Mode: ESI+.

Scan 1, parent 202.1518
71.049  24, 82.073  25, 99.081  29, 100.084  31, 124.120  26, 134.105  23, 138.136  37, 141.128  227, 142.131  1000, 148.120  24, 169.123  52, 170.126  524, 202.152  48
The ion is C11H21O3+. What was isolated is the M+1 isotope of that ion. RT 1109 s.

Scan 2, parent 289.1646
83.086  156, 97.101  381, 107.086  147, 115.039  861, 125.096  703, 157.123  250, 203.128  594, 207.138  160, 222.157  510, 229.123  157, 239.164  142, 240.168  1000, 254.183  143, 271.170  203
Tentative composition C14H25O6+. Another ion of the same compound would help confirm this. Confidence 0.77. RT 1109 s.
Peak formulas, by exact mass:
  83.086 = C6H11+
  97.101 = C7H13+ (C7H12O6 lost)
  107.086 = C8H11+ (C6H14O6 lost)
  115.039 = C5H7O3+ (C9H18O3 lost)
  125.096 = C8H13O+ (C6H12O5 lost)
  157.123 = C9H17O2+ (C5H8O4 lost)
  203.128 = C10H19O4+ (C4H6O2 lost)
  207.138 = C13H19O2+ (CH6O4 lost)

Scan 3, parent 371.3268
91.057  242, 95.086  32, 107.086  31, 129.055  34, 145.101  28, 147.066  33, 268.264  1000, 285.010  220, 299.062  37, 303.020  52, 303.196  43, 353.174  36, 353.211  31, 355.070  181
Likely siloxane background ion. Confidence 0.95. RT 1111 s.

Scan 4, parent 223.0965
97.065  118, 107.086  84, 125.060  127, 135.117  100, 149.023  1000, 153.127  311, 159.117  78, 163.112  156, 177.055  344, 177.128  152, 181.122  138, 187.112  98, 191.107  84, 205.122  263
[M+H]+ of C12H14O4; a weak lead is Diethyl phthalate, CCOC(=O)c1ccccc1C(=O)OCC or something close to it. Confidence 0.56. RT 1118 s.
Structure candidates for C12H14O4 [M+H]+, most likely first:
  Diethyl phthalate, CCOC(=O)c1ccccc1C(=O)OCC: 0.13
  not listed: 0.87
Peak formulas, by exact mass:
  97.065 = C6H9O+ (C6H6O3 lost)
  107.086 = C8H11+ (C4H4O4 lost)
  125.060 = C7H9O2+ (C5H6O2 lost)
  135.117 = C10H15+ (C2O4 lost)
  149.023 = C8H5O3+ (C4H10O lost)
  177.055 = C10H9O3+ (C2H6O lost)

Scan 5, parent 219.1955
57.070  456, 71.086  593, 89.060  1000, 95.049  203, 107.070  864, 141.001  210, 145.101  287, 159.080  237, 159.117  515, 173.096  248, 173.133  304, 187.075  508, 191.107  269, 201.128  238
Likely formula C12H26O3 ([M+H]+, ion C12H27O3+). RT 1122 s.

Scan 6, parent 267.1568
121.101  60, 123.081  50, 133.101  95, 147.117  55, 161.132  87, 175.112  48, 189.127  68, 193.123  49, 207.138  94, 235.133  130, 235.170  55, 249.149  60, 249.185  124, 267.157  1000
Likely formula C13H24O4 ([M+Na]+, ion C13H24NaO4+). Another ion of the same compound would help confirm this. Confidence 0.91. RT 1125 s.
Peak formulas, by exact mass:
  121.101 = C9H13+ (C4H11NaO4 lost)
  123.081 = C8H11O+ (C5H13NaO3 lost)
  133.101 = C10H13+ (C3H11NaO4 lost)
  147.117 = C11H15+ (C2H9NaO4 lost)
  161.132 = C12H17+ (CH7NaO4 lost)
  175.112 = C12H15O+ (CH9NaO3 lost)
  189.127 = C13H17O+ (H7NaO3 lost)
  193.123 = C12H17O2+ (CH7NaO2 lost)
  207.138 = C13H19O2+ (H5NaO2 lost)
  267.157 = precursor

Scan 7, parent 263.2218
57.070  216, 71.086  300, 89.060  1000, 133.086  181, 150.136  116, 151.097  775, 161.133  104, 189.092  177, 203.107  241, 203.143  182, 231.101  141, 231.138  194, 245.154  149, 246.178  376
[M+H]+ of C14H30O4; a weak lead is 2-[2-(2-octoxyethoxy)ethoxy]ethanol, CCCCCCCCOCCOCCOCCO or something close to it. Class: Organooxygen compounds. Confidence 0.51. RT 1127 s.
Structure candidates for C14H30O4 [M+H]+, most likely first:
  2-[2-(2-octoxyethoxy)ethoxy]ethanol, CCCCCCCCOCCOCCOCCO: 0.37
  not listed: 0.63
Peak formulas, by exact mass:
  57.070 = C4H9+
  71.086 = C5H11+ (C9H20O4 lost)
  151.097 = C6H15O4+ (C8H16 lost)
  161.133 = C12H17+ (C2H14O4 lost)

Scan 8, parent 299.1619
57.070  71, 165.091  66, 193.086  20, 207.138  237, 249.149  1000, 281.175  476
The ion is C12H28O6P+. A better scan would help confirm this. RT 1128 s.

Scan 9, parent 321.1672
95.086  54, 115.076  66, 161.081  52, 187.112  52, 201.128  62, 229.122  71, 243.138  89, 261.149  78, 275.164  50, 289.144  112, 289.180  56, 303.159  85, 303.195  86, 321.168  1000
The ion is C16H26NaO5+. Another ion of the same compound would help confirm this. Confidence 0.93. RT 1129 s.
Peak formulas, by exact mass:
  95.086 = C7H11+
  115.076 = C6H11O2+
  161.081 = C7H13O4+ (C9H13NaO lost)
  187.112 = C13H15O+ (C3H11NaO4 lost)
  201.128 = C14H17O+ (C2H9NaO4 lost)
  229.122 = C15H17O2+ (CH9NaO3 lost)
  243.138 = C16H19O2+ (H7NaO3 lost)
  261.149 = C16H21O3+ (H5NaO2 lost)
  321.168 = precursor

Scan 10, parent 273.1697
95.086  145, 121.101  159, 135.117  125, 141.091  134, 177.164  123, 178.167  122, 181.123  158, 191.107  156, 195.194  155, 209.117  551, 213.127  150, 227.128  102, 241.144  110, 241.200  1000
Likely formula C14H24O5 ([M+H]+, ion C14H25O5+). Confidence 0.95. RT 1130 s.
Peak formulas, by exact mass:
  95.086 = C7H11+ (C7H14O5 lost)
  121.101 = C9H13+ (C5H12O5 lost)
  135.117 = C10H15+ (C4H10O5 lost)
  141.091 = C8H13O2+ (C6H12O3 lost)
  177.164 = C13H21+ (CH4O5 lost)
  181.123 = C11H17O2+ (C3H8O3 lost)
  191.107 = C12H15O2+ (C2H10O3 lost)
  209.117 = C12H17O3+ (C2H8O2 lost)
  227.128 = C12H19O4+ (C2H6O lost)
  241.144 = C13H21O4+ (CH4O lost)

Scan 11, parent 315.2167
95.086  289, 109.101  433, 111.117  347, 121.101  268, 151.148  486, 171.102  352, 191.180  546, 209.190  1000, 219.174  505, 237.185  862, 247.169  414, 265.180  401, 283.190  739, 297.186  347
Likely formula C17H30O5 ([M+H]+, ion C17H31O5+). Confidence 0.89. RT 1134 s.
Peak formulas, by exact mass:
  95.086 = C7H11+
  109.101 = C8H13+
  111.117 = C8H15+
  121.101 = C9H13+ (C8H18O5 lost)
  151.148 = C11H19+ (C6H12O5 lost)
  171.102 = C9H15O3+ (C8H16O2 lost)
  191.180 = C14H23+ (C3H8O5 lost)
  209.190 = C14H25O+ (C3H6O4 lost)
  219.174 = C15H23O+ (C2H8O4 lost)
  237.185 = C15H25O2+ (C2H6O3 lost)
  247.169 = C16H23O2+ (CH8O3 lost)
  265.180 = C16H25O3+ (CH6O2 lost)
  283.190 = C16H27O4+ (CH4O lost)

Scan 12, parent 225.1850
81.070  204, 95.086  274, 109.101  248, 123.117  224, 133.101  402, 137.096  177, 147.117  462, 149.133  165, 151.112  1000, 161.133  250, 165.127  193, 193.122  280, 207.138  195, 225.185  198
Likely formula C14H24O2 ([M+H]+, ion C14H25O2+). Confidence 0.76. RT 1136 s.
Peak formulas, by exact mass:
  81.070 = C6H9+ (C8H16O2 lost)
  95.086 = C7H11+ (C7H14O2 lost)
  109.101 = C8H13+ (C6H12O2 lost)
  123.117 = C9H15+ (C5H10O2 lost)
  137.096 = C9H13O+ (C5H12O lost)
  147.117 = C11H15+ (C3H10O2 lost)
  149.133 = C11H17+ (C3H8O2 lost)
  151.112 = C10H15O+ (C4H10O lost)
  161.133 = C12H17+ (C2H8O2 lost)
  165.127 = C11H17O+ (C3H8O lost)
  225.185 = precursor

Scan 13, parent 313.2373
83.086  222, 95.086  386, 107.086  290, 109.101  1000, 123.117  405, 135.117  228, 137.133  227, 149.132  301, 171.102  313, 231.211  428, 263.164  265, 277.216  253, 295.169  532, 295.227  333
Likely formula C18H32O4 ([M+H]+, ion C18H33O4+). Confidence 0.78. RT 1138 s.
Peak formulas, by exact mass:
  83.086 = C6H11+
  95.086 = C7H11+
  107.086 = C8H11+
  109.101 = C8H13+
  123.117 = C9H15+ (C9H18O4 lost)
  135.117 = C10H15+ (C8H18O4 lost)
  137.133 = C10H17+ (C8H16O4 lost)
  149.132 = C11H17+ (C7H16O4 lost)
  171.102 = C9H15O3+ (C9H18O lost)
  231.211 = C17H27+ (CH6O4 lost)
  277.216 = C18H29O2+ (2 H2O lost)
  295.227 = C18H31O3+ (H2O lost)

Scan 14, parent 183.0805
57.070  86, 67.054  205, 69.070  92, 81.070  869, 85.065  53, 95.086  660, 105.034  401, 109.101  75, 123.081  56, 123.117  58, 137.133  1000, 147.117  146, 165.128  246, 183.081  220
Tentative composition C13H11O+. RT 1143 s.

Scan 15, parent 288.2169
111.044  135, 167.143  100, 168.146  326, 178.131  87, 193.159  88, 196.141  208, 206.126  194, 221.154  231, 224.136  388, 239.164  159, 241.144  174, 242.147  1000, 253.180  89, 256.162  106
Likely formula C15H26O4 ([M+NH4]+, ion C15H30NO4+). Much of the strong signal is not assigned to this ion. RT 1151 s.

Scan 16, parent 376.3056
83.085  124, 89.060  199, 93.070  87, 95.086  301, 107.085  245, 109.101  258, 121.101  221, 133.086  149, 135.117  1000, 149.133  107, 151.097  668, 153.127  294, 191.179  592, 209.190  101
Likely formula C20H38O5 ([M+NH4]+, ion C20H42NO5+). Confidence 0.87. RT 1153 s.
Peak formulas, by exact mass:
  83.085 = C6H11+
  93.070 = C7H9+
  95.086 = C7H11+
  107.085 = C8H11+
  109.101 = C8H13+
  121.101 = C9H13+
  135.117 = C10H15+
  149.133 = C11H17+
  151.097 = C6H15O4+
  153.127 = C10H17O+
  191.179 = C14H23+ (C6H19NO5 lost)

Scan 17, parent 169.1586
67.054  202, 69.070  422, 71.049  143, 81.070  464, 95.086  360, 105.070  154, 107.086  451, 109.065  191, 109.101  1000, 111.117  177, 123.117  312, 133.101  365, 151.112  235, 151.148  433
Likely formula C11H20O ([M+H]+, ion C11H21O+). Confidence 0.88. RT 1153 s.
Structure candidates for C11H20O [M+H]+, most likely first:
  4,8-Dimethylnona-3,7-dien-2-ol, CC(C)=CCCC(C)=CC(C)O: 0.05
  5,7-dimethylnon-5-en-2-one, CCC(C)C=C(C)CCC(C)=O: 0.05
  6,8-dimethylnon-5-en-2-one, CC(=O)CCC=C(C)CC(C)C: 0.05
  5-methyldec-5-en-2-one, CCCCC=C(C)CCC(C)=O: 0.05
  not listed: 0.80
Peak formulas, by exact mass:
  67.054 = C5H7+ (C6H14O lost)
  69.070 = C5H9+ (C6H12O lost)
  71.049 = C4H7O+ (C7H14 lost)
  81.070 = C6H9+ (C5H12O lost)
  95.086 = C7H11+ (C4H10O lost)
  107.086 = C8H11+ (C3H10O lost)
  109.101 = C8H13+ (C3H8O lost)
  111.117 = C8H15+ (C3H6O lost)
  123.117 = C9H15+ (C2H6O lost)
  151.148 = C11H19+ (H2O lost)

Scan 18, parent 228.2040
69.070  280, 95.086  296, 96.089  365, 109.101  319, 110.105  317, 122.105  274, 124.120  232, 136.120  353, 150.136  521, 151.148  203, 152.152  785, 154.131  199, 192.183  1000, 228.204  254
The ion is C14H27O2+. What was isolated is the M+1 isotope of that ion. RT 1154 s.

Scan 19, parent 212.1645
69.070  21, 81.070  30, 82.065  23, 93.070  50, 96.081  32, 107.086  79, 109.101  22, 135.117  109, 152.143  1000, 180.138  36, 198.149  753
Likely formula C12H21NO2 ([M+H]+, ion C12H22NO2+). Confidence 0.88. RT 1155 s.
Structure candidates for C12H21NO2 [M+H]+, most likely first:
  methyl 10-cyanodecanoate, COC(=O)CCCCCCCCCC#N: 0.27
  not listed: 0.73
Peak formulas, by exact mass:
  93.070 = C7H9+ (C5H13NO2 lost)
  107.086 = C8H11+ (C4H11NO2 lost)
  135.117 = C10H15+ (C2H7NO2 lost)
  152.143 = C10H18N+ (C2H4O2 lost)
  198.149 = C11H20NO2+ (CH2 lost)

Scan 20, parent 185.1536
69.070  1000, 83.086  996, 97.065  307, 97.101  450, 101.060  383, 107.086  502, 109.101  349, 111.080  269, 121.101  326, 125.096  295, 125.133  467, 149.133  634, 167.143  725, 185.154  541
[M+H]+ of C11H20O2; probably delta-Undecalactone, CCCCCCC1CCCC(=O)O1 or a near isomer. Confidence 0.77. RT 1155 s.
Structure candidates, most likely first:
  delta-Undecalactone, CCCCCCC1CCCC(=O)O1 as [M+H]+: 0.15
  11-hydroxyundecanoic acid, O=C(O)CCCCCCCCCCO as [M+H-H2O]+: 0.06
  CCCCCCC1(C)CCC(=O)O1 as [M+H]+: 0.04
  not listed: 0.75
Peak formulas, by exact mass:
  69.070 = C5H9+ (C6H12O2 lost)
  83.086 = C6H11+ (C5H10O2 lost)
  97.065 = C6H9O+ (C5H12O lost)
  97.101 = C7H13+ (C4H8O2 lost)
  101.060 = C5H9O2+ (C6H12 lost)
  107.086 = C8H11+ (C3H10O2 lost)
  109.101 = C8H13+ (C3H8O2 lost)
  111.080 = C7H11O+ (C4H10O lost)
  121.101 = C9H13+ (C2H8O2 lost)
  125.096 = C8H13O+ (C3H8O lost)
  125.133 = C9H17+ (C2H4O2 lost)
  149.133 = C11H17+ (2 H2O lost)
  167.143 = C11H19O+ (H2O lost)
  185.154 = precursor

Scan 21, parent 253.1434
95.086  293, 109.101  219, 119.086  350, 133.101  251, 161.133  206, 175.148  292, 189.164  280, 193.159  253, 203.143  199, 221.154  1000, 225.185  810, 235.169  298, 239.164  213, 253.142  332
The ion is C14H21O4+. Confidence 1.00. RT 1158 s.
Peak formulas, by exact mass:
  95.086 = C7H11+ (C7H10O4 lost)
  109.101 = C8H13+ (C6H8O4 lost)
  119.086 = C9H11+ (C5H10O4 lost)
  133.101 = C10H13+ (C4H8O4 lost)
  161.133 = C12H17+ (C2H4O4 lost)
  175.148 = C13H19+ (CH2O4 lost)
  253.142 = precursor

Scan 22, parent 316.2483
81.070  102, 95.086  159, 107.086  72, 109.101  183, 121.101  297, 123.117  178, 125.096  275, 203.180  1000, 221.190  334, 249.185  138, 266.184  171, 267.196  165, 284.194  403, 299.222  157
Likely formula C17H30O4 ([M+NH4]+, ion C17H34NO4+). Confidence 0.89. RT 1162 s.
Peak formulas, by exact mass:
  81.070 = C6H9+
  95.086 = C7H11+
  107.086 = C8H11+
  109.101 = C8H13+
  121.101 = C9H13+ (C8H21NO4 lost)
  123.117 = C9H15+ (C8H19NO4 lost)
  125.096 = C8H13O+ (C9H21NO3 lost)
  203.180 = C15H23+ (C2H11NO4 lost)
  221.190 = C15H25O+ (C2H9NO3 lost)
  249.185 = C16H25O2+ (CH9NO2 lost)
  267.196 = C16H27O3+ (CH7NO lost)
  299.222 = C17H31O4+ (NH3 lost)

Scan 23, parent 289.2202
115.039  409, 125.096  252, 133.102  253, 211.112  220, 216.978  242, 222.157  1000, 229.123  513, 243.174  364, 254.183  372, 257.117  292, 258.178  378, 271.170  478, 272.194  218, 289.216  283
Neutral losses: NH3 to 272.194, CH5N to 258.178, H2O + NH3 to 254.183. RT 1167 s.

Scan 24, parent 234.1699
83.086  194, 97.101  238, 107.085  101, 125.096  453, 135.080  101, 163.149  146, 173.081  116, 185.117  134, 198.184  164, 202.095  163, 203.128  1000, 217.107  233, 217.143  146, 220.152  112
Tentative formulas, best first: C11H24NO4+, score 0.77. Top candidate: [M+NH4]+ of C11H20O4. Assuming C11H24NO4+: fragments: 217.143 C11H21O4+, 203.128 C10H19O4+, 185.117 C10H17O3+, 135.080 C9H11O+, 125.096 C8H13O+, 107.085 C8H11+, 97.101 C7H13+, 83.086 C6H11+. Neutral losses: NH3 to 217.143, CH5N to 203.128. RT 1168 s.

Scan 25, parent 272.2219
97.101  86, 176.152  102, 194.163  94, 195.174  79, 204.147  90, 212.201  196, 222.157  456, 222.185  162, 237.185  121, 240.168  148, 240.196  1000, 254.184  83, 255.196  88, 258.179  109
Likely formula C15H29NO3 ([M+H]+, ion C15H30NO3+). Confidence 0.83. RT 1169 s.
Peak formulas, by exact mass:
  97.101 = C7H13+ (C8H17NO3 lost)
  195.174 = C13H23O+ (C2H7NO2 lost)
  212.201 = C13H26NO+ (C2H4O2 lost)
  222.185 = C14H24NO+ (CH6O2 lost)
  237.185 = C15H25O2+ (H2O + NH3 lost)
  240.196 = C14H26NO2+ (CH4O lost)
  255.196 = C15H27O3+ (NH3 lost)

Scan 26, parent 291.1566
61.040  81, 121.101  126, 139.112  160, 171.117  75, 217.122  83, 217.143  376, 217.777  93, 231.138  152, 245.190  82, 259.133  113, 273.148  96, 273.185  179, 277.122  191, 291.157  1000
Tentative composition C15H24NaO4+. Another ion of the same compound would help confirm this. Confidence 0.87. RT 1170 s.
Peak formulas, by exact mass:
  121.101 = C9H13+ (C6H11NaO4 lost)
  139.112 = C9H15O+ (C6H9NaO3 lost)
  171.117 = C13H15+ (C2H9NaO4 lost)
  217.122 = C14H17O2+ (CH7NaO2 lost)
  217.143 = C11H21O4+ (C4H3Na lost)
  231.138 = C15H19O2+ (H5NaO2 lost)
  291.157 = precursor

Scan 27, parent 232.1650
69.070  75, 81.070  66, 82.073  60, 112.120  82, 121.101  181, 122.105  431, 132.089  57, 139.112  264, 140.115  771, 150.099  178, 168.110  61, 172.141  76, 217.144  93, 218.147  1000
By mass alone: 81.070 C6H9+, 69.070 C5H9+. RT 1171 s.

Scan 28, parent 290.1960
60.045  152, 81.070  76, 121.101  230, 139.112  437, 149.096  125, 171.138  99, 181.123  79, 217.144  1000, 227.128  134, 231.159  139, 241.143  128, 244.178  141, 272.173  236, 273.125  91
Tentative composition C14H28NO5+. Confidence 0.83. RT 1171 s.
Peak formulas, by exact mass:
  81.070 = C6H9+
  121.101 = C9H13+ (C5H15NO5 lost)
  139.112 = C9H15O+ (C5H13NO4 lost)
  149.096 = C10H13O+ (C4H15NO4 lost)
  171.138 = C10H19O2+ (C4H9NO3 lost)
  181.123 = C11H17O2+ (C3H11NO3 lost)
  217.144 = C11H21O4+ (C3H7NO lost)
  227.128 = C12H19O4+ (C2H9NO lost)
  231.159 = C12H23O4+ (C2H5NO lost)
  241.143 = C13H21O4+ (CH7NO lost)

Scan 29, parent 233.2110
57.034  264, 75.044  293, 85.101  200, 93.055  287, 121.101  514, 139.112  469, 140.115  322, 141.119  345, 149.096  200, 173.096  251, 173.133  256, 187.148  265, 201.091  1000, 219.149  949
By mass alone: 93.055 C3H9O3+, 85.101 C6H13+, 75.044 C3H7O2+. RT 1174 s.

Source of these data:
Listed for the study as a whole: Synechococcus, environmental samples
Mass spectrometer: Q Exactive HF
Study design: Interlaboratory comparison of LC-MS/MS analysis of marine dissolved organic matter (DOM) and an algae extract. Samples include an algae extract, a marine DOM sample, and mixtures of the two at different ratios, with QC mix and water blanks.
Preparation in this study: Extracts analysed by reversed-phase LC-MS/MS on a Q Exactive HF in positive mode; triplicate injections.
Method: positive mode LC-MS/MS, Q Exactive HF
Material: marine dissolved organic matter
Title: DOM Interlab-LCMS 2021 - Lab24
Repository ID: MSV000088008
